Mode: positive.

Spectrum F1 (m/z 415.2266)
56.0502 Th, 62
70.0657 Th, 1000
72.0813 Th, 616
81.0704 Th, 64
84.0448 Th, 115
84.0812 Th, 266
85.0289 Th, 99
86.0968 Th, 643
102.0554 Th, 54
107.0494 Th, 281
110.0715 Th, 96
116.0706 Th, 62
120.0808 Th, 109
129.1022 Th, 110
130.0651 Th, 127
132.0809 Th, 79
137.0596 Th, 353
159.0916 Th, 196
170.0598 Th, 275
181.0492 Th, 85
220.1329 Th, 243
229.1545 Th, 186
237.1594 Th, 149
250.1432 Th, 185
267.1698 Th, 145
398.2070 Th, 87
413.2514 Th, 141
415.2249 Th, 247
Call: Tentative formulas, best first: C20H35N2O5S+ (score 0.28, explains 93%). Low-mass fragments fit 159.0916 C10H11N2+, 132.0809 C9H10N+, 130.0651 C9H8N+, 120.0808 C8H10N+, 116.0706 C5H10NO2+, 102.0554 C4H8NO2+, 86.0968 C5H12N+, 85.0289 C4H5O2+, 84.0812 C5H10N+, 84.0448 C4H6NO+, 81.0704 C6H9+, 72.0813 C4H10N+, 70.0657 C4H8N+, 56.0502 C3H6N+. Possible markers: 159.0916 (tryptophan immonium), 86.0968 (leucine or isoleucine immonium), 84.0812 (lysine or pipecolate immonium). It comes off at 2.4 min.

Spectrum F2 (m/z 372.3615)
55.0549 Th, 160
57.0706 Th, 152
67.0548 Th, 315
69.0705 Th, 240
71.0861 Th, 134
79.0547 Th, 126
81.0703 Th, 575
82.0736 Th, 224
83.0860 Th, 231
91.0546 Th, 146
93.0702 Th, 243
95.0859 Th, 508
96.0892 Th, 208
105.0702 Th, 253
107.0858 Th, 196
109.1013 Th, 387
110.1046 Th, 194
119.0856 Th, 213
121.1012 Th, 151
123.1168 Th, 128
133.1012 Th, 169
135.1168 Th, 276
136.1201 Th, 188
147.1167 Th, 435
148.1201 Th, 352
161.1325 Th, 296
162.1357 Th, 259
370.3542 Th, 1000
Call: Low-mass fragments fit 161.1325 C12H17+, 147.1167 C11H15+, 135.1168 C10H15+, 133.1012 C10H13+, 123.1168 C9H15+, 121.1012 C9H13+, 119.0856 C9H11+, 109.1013 C8H13+, 107.0858 C8H11+, 105.0702 C8H9+, 95.0859 C7H11+, 93.0702 C7H9+, 91.0546 C7H7+, 83.0860 C6H11+, 81.0703 C6H9+, 79.0547 C6H7+, 71.0861 C5H11+, 69.0705 C5H9+, 67.0548 C5H7+, 57.0706 C4H9+, 55.0549 C4H7+. It comes off at 4.0 min.

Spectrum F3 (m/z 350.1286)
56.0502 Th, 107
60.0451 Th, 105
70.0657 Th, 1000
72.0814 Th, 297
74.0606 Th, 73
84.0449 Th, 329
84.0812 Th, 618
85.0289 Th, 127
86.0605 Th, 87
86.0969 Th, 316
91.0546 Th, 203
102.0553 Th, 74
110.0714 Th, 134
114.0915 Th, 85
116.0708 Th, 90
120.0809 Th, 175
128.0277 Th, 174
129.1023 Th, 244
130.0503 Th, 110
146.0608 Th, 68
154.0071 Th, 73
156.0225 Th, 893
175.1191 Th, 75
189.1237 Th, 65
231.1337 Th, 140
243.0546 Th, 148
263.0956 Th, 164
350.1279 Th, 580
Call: Tentative formulas, best first: C15H20N5O3S+ (score 0.34, explains 100%). Low-mass fragments fit 130.0503 C5H8NO3+, 120.0809 C8H10N+, 116.0708 C5H10NO2+, 110.0714 C5H8N3+, 102.0553 C4H8NO2+, 91.0546 C7H7+, 86.0969 C5H12N+, 86.0605 C4H8NO+, 85.0289 C4H5O2+, 84.0812 C5H10N+, 84.0449 C4H6NO+, 74.0606 C3H8NO+, 72.0814 C4H10N+, 70.0657 C4H8N+, 60.0451 C2H6NO+, 56.0502 C3H6N+. Possible markers: 120.0809 (phenylalanine immonium), 91.0546 (benzyl or tropylium), 86.0969 (leucine or isoleucine immonium). It comes off at 0.9 min.

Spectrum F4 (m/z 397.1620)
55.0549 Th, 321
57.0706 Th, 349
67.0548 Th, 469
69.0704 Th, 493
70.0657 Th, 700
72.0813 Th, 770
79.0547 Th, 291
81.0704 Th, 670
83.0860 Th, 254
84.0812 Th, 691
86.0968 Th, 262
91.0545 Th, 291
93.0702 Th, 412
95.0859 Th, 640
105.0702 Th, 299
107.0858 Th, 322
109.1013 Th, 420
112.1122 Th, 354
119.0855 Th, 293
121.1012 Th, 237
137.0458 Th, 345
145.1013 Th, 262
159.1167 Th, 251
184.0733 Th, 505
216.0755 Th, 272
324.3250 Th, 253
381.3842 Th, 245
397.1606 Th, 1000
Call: Tentative formulas, best first: C18H25N2O8+ (score 0.09, explains 96%). Low-mass fragments fit 159.1167 C12H15+, 145.1013 C11H13+, 121.1012 C9H13+, 119.0855 C9H11+, 112.1122 C7H14N+, 109.1013 C8H13+, 107.0858 C8H11+, 105.0702 C8H9+, 95.0859 C7H11+, 93.0702 C7H9+, 91.0545 C7H7+, 86.0968 C5H12N+, 84.0812 C5H10N+, 83.0860 C6H11+, 81.0704 C6H9+, 79.0547 C6H7+, 72.0813 C4H10N+, 70.0657 C4H8N+, 69.0704 C5H9+, 67.0548 C5H7+, 57.0706 C4H9+, 55.0549 C4H7+. Possible markers: 91.0545 (benzyl or tropylium), 84.0812 (lysine or pipecolate immonium), 70.0657 (proline immonium). It comes off at 2.8 min.

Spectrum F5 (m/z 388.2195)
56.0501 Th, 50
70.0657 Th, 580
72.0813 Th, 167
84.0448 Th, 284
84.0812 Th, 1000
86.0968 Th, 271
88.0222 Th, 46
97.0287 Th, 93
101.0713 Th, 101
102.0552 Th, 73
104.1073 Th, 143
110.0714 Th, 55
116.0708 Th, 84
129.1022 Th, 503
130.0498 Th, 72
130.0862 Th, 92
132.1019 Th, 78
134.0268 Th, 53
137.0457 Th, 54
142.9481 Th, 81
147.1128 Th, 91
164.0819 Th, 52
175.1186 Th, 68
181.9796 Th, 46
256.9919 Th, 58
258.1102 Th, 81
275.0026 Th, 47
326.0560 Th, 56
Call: Low-mass fragments fit 147.1128 C6H15N2O2+, 130.0498 C5H8NO3+, 116.0708 C5H10NO2+, 104.1073 C5H14NO+, 102.0552 C4H8NO2+, 101.0713 C4H9N2O+, 86.0968 C5H12N+, 84.0812 C5H10N+, 84.0448 C4H6NO+, 72.0813 C4H10N+, 70.0657 C4H8N+. Possible markers: 86.0968 (leucine or isoleucine immonium), 84.0812 (lysine or pipecolate immonium), 84.0448 (glutamate or glutamine fragment). It comes off at 0.4 min.

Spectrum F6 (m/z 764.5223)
55.0549 Th, 30
57.0706 Th, 57 (C4H9+)
60.0815 Th, 60 (C3H10N+)
67.0548 Th, 64 (C5H7+)
69.0705 Th, 22
71.0735 Th, 28
71.0861 Th, 36
79.0547 Th, 51 (C6H7+)
81.0704 Th, 56 (C6H9+)
85.1014 Th, 17
86.0969 Th, 312 (C5H12N+)
87.1001 Th, 30
91.0546 Th, 72 (C7H7+)
93.0702 Th, 41 (C7H9+)
95.0860 Th, 49 (C7H11+)
98.9845 Th, 38
104.1073 Th, 21
105.0702 Th, 38
109.1013 Th, 20
117.0701 Th, 23
119.0856 Th, 23
124.9998 Th, 206 (C2H6O4P+)
131.0855 Th, 23
184.0733 Th, 1000 (C5H15NO4P+)
185.0766 Th, 89
186.0774 Th, 25
623.5024 Th, 144
624.5056 Th, 61
Call: Tentative composition C43H75NO8P+. Class: Glycerophospholipids. It comes off at 3.7 min.

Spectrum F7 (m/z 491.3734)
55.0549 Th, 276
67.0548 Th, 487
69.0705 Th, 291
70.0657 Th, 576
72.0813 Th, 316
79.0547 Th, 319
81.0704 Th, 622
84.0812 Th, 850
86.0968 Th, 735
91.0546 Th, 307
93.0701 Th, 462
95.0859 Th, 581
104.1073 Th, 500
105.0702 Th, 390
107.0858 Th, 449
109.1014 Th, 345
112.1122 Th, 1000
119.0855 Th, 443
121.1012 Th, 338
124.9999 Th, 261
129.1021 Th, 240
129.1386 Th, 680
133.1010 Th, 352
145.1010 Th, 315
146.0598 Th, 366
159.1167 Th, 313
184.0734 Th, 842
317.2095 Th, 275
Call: Low-mass fragments fit 159.1167 C12H15+, 145.1010 C11H13+, 133.1010 C10H13+, 129.1386 C7H17N2+, 121.1012 C9H13+, 119.0855 C9H11+, 112.1122 C7H14N+, 109.1014 C8H13+, 107.0858 C8H11+, 105.0702 C8H9+, 104.1073 C5H14NO+, 95.0859 C7H11+, 93.0701 C7H9+, 91.0546 C7H7+, 86.0968 C5H12N+, 84.0812 C5H10N+, 81.0704 C6H9+, 79.0547 C6H7+, 72.0813 C4H10N+, 70.0657 C4H8N+, 69.0705 C5H9+, 67.0548 C5H7+, 55.0549 C4H7+. Possible markers: 104.1073 (choline), 91.0546 (benzyl or tropylium), 84.0812 (lysine or pipecolate immonium). It comes off at 2.7 min.

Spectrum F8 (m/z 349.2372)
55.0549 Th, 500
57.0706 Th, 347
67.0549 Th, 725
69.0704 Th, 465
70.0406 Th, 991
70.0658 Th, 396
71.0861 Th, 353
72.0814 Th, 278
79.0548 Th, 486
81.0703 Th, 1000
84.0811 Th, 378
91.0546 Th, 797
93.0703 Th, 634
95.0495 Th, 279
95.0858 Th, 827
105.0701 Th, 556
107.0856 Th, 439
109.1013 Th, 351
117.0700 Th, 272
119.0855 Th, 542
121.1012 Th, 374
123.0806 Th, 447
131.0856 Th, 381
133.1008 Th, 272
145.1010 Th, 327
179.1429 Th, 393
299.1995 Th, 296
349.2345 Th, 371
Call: Low-mass fragments fit 145.1010 C11H13+, 133.1008 C10H13+, 131.0856 C10H11+, 121.1012 C9H13+, 119.0855 C9H11+, 117.0700 C9H9+, 109.1013 C8H13+, 107.0856 C8H11+, 105.0701 C8H9+, 95.0858 C7H11+, 93.0703 C7H9+, 91.0546 C7H7+, 84.0811 C5H10N+, 81.0703 C6H9+, 79.0548 C6H7+, 72.0814 C4H10N+, 71.0861 C5H11+, 70.0658 C4H8N+, 69.0704 C5H9+, 67.0549 C5H7+, 57.0706 C4H9+, 55.0549 C4H7+. Possible markers: 91.0546 (benzyl or tropylium), 84.0811 (lysine or pipecolate immonium), 70.0658 (proline immonium). It comes off at 2.8 min.

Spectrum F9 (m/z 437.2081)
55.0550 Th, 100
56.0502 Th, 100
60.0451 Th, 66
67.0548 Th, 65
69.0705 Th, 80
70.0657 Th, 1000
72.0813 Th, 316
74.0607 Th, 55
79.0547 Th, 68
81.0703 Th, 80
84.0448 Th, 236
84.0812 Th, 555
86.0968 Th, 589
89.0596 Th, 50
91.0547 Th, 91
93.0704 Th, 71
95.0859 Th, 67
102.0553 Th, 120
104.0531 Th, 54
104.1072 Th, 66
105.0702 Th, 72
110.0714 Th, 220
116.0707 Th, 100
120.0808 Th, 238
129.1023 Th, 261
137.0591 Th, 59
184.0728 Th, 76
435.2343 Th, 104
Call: Tentative formulas, best first: C25H29N2O5+ (score 0.27, explains 91%). Low-mass fragments fit 120.0808 C8H10N+, 116.0707 C5H10NO2+, 105.0702 C8H9+, 104.1072 C5H14NO+, 102.0553 C4H8NO2+, 95.0859 C7H11+, 93.0704 C7H9+, 91.0547 C7H7+, 86.0968 C5H12N+, 84.0812 C5H10N+, 84.0448 C4H6NO+, 81.0703 C6H9+, 79.0547 C6H7+, 74.0607 C3H8NO+, 72.0813 C4H10N+, 70.0657 C4H8N+, 69.0705 C5H9+, 67.0548 C5H7+, 60.0451 C2H6NO+, 56.0502 C3H6N+, 55.0550 C4H7+. Possible markers: 120.0808 (phenylalanine immonium), 84.0812 (lysine or pipecolate immonium), 84.0448 (glutamate or glutamine fragment). It comes off at 2.4 min.

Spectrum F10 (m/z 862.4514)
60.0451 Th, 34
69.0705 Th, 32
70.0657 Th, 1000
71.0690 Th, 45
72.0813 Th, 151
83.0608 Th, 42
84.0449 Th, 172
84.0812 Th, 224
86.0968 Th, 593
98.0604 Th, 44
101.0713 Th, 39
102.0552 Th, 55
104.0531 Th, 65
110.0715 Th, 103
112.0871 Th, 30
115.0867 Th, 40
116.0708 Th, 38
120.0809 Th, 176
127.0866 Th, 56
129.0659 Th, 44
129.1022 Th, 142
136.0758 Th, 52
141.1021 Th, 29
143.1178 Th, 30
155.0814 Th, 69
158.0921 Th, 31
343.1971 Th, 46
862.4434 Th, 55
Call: Low-mass fragments fit 120.0809 C8H10N+, 102.0552 C4H8NO2+, 86.0968 C5H12N+, 84.0812 C5H10N+, 84.0449 C4H6NO+, 72.0813 C4H10N+, 70.0657 C4H8N+. Possible markers: 120.0809 (phenylalanine immonium), 86.0968 (leucine or isoleucine immonium), 84.0812 (lysine or pipecolate immonium). It comes off at 2.3 min.

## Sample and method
Species: Mus musculus
Instrument: Q Exactive Plus
Sample: treatment: benznidazole; intestine segment position: A; health: acute Chagas disease (T. cruzi infected); time: 10 days of treatment; material: large intestine tissue
Project: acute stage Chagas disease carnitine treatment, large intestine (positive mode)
